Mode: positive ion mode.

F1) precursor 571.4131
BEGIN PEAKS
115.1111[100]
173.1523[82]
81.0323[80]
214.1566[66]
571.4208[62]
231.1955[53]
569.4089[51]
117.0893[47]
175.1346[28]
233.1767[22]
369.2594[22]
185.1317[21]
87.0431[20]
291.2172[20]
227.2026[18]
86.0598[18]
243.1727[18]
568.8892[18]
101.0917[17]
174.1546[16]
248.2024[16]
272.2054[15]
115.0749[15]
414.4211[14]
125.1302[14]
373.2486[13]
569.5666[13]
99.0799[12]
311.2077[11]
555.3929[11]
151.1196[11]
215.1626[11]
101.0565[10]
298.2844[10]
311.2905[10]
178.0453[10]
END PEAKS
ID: Small ions: 87.0431 C4H7O2+, 86.0598 C4H8NO+. Formula: undetermined. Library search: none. Observed at 8.6 min.

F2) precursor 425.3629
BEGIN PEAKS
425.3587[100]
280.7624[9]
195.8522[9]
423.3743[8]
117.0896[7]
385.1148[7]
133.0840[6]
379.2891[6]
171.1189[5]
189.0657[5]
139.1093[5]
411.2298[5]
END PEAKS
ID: Tentative composition C26H49O4+. A better scan would help confirm this. Observed at 8.6 min.

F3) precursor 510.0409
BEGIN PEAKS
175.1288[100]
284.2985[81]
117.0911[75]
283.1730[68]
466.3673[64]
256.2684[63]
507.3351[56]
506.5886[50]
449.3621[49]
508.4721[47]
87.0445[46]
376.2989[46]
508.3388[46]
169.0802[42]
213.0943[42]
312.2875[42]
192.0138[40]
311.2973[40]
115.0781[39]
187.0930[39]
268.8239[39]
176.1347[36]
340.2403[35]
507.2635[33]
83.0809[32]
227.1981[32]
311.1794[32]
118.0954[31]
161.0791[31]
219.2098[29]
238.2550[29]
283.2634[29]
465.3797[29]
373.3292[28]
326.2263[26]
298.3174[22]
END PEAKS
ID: Small ions: 117.0911 C6H13O2+, 87.0445 C4H7O2+. Formula: undetermined. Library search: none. Observed at 8.6 min.

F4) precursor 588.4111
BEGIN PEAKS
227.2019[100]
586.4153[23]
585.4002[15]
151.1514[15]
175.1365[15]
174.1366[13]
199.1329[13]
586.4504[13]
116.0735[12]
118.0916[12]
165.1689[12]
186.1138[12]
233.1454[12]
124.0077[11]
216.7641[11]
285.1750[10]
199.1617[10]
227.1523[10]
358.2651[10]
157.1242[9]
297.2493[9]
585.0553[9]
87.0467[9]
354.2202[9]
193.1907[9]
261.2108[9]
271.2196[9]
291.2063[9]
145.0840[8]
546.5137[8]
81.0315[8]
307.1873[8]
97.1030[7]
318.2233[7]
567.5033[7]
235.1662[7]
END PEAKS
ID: Tentative composition C31H58NO9+. A better scan would help confirm this. Observed at 8.6 min.

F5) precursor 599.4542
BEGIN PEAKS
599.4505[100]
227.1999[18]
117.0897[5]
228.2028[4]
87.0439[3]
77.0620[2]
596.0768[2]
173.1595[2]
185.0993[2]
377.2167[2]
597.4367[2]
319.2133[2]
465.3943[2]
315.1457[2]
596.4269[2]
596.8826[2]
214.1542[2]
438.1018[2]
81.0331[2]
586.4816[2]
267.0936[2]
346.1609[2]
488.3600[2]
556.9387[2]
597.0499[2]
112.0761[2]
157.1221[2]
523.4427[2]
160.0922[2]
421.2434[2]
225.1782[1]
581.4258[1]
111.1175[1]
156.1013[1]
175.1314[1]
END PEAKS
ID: Small ions: 112.0761 C6H10NO+, 111.1175 C8H15+, 87.0439 C4H7O2+. Formula: undetermined. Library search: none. Observed at 8.6 min.

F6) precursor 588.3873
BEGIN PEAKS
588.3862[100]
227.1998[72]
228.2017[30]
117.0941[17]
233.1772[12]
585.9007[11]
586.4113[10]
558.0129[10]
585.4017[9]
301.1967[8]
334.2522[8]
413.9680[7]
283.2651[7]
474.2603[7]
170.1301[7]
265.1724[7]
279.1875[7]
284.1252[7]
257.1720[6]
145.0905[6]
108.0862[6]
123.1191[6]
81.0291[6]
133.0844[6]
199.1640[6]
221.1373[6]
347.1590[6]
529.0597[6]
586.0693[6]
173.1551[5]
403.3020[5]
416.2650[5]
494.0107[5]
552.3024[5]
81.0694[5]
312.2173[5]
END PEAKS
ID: Tentative composition C34H54NO7+. A better scan would help confirm this. Observed at 8.6 min.

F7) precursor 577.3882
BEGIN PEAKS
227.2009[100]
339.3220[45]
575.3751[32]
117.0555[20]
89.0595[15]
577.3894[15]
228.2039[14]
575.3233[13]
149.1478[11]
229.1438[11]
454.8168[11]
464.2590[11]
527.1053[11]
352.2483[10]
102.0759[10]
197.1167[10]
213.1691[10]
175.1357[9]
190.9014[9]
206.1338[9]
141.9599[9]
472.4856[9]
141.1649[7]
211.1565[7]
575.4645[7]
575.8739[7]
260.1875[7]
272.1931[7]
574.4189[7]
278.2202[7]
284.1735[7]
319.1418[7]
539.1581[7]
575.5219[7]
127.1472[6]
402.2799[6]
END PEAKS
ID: Small ions: 127.1472 C9H19+, 89.0595 C4H9O2+. Possible markers: 89.0595 (polyethylene glycol unit). Formula: undetermined. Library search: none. Observed at 8.6 min.

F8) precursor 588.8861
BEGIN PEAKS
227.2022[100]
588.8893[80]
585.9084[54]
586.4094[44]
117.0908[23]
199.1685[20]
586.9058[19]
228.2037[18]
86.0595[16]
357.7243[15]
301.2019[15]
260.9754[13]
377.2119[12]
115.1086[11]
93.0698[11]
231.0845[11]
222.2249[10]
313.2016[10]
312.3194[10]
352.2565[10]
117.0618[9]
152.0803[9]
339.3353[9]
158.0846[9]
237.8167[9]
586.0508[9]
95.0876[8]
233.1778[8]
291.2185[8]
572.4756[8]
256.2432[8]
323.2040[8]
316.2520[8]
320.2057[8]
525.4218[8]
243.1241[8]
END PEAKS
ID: Small ions: 93.0698 C7H9+, 86.0595 C4H8NO+. Formula: undetermined. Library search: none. Observed at 8.7 min.

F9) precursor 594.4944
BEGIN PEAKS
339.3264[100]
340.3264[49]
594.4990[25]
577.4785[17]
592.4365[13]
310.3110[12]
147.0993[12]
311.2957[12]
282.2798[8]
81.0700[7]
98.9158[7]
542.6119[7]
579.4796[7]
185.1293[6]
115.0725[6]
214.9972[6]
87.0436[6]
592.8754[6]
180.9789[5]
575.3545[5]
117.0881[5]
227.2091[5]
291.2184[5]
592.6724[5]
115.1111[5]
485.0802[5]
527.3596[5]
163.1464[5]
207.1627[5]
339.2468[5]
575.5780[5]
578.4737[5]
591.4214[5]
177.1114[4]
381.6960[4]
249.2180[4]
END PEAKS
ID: Tentative composition C32H68NO8+. Another ion of the same compound would help confirm this. Some main peaks are unassigned, so the spectrum may be mixed. Observed at 8.7 min.

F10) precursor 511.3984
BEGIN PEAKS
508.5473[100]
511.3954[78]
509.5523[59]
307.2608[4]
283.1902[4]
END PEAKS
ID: Tentative composition C28H56NaO6+. A better scan would help confirm this. Some main peaks are unassigned, so the spectrum may be mixed. Observed at 8.7 min.

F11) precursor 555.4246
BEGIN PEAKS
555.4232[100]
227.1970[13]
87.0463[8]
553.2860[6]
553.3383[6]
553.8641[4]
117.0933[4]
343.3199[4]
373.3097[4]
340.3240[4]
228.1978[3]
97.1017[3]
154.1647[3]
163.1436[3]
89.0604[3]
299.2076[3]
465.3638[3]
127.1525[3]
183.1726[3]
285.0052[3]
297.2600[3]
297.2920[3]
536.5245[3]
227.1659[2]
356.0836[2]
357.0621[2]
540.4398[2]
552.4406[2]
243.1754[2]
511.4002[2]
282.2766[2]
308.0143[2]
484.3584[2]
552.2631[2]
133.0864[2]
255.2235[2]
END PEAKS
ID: Tentative composition C30H60NaO7+. A better scan would help confirm this. Observed at 8.7 min.

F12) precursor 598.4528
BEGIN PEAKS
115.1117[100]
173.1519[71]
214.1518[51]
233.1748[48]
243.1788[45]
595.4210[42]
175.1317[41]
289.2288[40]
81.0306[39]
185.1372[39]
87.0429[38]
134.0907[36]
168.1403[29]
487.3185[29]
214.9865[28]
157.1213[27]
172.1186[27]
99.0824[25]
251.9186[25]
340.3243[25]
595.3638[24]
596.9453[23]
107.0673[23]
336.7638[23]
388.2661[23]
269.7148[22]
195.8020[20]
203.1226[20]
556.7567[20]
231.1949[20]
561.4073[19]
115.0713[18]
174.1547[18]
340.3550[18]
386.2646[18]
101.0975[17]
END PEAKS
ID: Tentative composition C30H64NO10+. A better scan would help confirm this. Observed at 8.7 min.

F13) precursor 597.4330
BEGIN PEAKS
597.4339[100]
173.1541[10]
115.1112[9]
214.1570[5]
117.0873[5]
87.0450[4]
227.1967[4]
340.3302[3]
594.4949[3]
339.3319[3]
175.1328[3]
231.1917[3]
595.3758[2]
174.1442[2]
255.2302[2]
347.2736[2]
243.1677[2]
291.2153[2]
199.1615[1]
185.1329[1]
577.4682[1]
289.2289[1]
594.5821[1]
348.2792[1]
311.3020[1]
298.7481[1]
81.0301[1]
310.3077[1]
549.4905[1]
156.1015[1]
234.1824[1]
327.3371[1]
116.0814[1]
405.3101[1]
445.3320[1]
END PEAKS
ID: Tentative composition C32H62NaO8+. Another ion of the same compound would help confirm this. Observed at 8.7 min.

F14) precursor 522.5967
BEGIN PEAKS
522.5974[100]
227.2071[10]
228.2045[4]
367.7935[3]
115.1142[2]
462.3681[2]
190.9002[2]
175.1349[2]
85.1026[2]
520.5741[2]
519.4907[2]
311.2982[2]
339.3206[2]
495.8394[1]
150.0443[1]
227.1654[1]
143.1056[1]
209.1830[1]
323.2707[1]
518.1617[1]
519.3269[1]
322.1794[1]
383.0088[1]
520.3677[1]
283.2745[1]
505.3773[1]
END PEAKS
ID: Tentative composition C36H76N+. Observed at 8.7 min.

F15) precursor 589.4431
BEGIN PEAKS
227.2001[100] (C14H27O2+)
199.1680[64] (C12H23O2+)
117.0917[35] (C6H13O2+)
171.1364[25]
587.5623[24]
99.0809[23] (C6H11O+)
86.0596[19]
587.4193[16]
115.1070[15]
200.1689[15]
174.1530[15]
175.1344[14]
228.2070[13]
255.2310[13] (C16H31O2+)
310.3121[13]
87.0428[12]
159.1414[11]
176.1337[11]
177.1113[11]
215.1047[11]
445.3378[11]
203.1315[11]
247.8220[10]
87.0647[9]
309.2123[9]
173.1280[9]
412.7321[9]
234.1753[8]
134.0965[8]
173.1498[8]
291.2076[8]
440.7686[8]
476.1901[8]
191.0885[8]
194.1465[7]
231.0852[7] (C10H15O6+)
END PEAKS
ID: Tentative composition C36H61O6+. A better scan would help confirm this. Confidence 0.80. Observed at 8.7 min.

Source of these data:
Species: Homo sapiens
Mass spectrometer: maXis impact HD
Preparation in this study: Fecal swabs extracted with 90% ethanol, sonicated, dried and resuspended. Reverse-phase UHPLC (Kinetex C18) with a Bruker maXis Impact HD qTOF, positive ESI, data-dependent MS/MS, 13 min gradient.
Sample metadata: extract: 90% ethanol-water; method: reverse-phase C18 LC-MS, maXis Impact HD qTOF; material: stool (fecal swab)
Dataset: American Gut Phase 1 - Metabolomics
Keywords: human, stool, fecal, metabolome
Accession: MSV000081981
